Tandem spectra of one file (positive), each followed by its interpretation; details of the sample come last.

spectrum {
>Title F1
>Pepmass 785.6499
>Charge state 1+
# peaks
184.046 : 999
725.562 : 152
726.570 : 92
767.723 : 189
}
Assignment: The ion is C45H90N2O6P+. This scan alone may not settle the call. Some main peaks are unassigned, so the spectrum may be mixed. Retention time: 1321 s.

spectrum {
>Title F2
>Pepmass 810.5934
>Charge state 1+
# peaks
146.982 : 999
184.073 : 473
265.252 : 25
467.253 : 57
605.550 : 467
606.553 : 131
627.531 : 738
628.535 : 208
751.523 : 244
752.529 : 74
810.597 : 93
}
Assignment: The ion is C44H86NNaO8P+. This scan alone may not settle the call. Confidence 0.92. Retention time: 1323 s.
Peaks:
146.982 C2H5NaO4P+
467.253 C23H41NaO6P+
605.550 C39H73O4+
751.523 C41H77NaO8P+ (loss of C3H9N)
810.597 C44H86NNaO8P+ precursor

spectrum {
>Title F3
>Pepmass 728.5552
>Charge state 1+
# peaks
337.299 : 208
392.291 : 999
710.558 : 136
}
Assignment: C41H79NO7P+; most likely C41H78NO7P as [M+H]+. No structure assigned. Class: Glycerophospholipids. Confidence 0.84. Retention time: 1327 s.
Peaks:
392.291 C20H43NO4P+

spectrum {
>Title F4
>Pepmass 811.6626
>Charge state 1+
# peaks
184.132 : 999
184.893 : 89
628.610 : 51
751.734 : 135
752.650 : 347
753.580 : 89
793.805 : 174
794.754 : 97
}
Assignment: Probably SM 42:3;O2, C47H91N2O6P, as [M+H]+. This scan alone may not settle the call. Confidence 0.74. Retention time: 1330 s.
Peaks:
184.132 C10H18NO2+

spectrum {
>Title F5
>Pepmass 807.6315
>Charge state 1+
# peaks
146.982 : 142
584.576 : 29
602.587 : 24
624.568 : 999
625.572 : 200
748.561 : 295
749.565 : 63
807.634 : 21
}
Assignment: A weak lead: SM 40:2;O2, C45H89N2O6P, [M+Na]+. Confidence 0.50. Retention time: 1338 s.
Peaks:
146.982 C2H5NaO4P+
748.561 C42H80NNaO6P+ (loss of C3H9N)
807.634 C45H89N2NaO6P+ precursor

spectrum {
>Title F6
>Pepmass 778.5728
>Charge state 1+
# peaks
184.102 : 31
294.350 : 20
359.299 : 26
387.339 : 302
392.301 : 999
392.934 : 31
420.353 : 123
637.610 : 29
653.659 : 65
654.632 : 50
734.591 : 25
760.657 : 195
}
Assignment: The ion is C45H81NO7P+. This scan alone may not settle the call. Retention time: 1345 s.

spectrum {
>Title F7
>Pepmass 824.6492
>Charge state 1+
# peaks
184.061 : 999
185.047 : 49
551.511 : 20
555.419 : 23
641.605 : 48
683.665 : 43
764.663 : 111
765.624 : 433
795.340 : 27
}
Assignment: Tentative composition C48H91NO7P+. This scan alone may not settle the call. Retention time: 1350 s.

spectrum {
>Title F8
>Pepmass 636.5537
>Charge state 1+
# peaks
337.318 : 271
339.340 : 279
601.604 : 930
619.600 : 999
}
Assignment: Likely inorganic or metal-containing ion. Confidence 0.80. Retention time: 1351 s.

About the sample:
Species: Homo sapiens
MS platform: LTQ Velos ETD
Preparation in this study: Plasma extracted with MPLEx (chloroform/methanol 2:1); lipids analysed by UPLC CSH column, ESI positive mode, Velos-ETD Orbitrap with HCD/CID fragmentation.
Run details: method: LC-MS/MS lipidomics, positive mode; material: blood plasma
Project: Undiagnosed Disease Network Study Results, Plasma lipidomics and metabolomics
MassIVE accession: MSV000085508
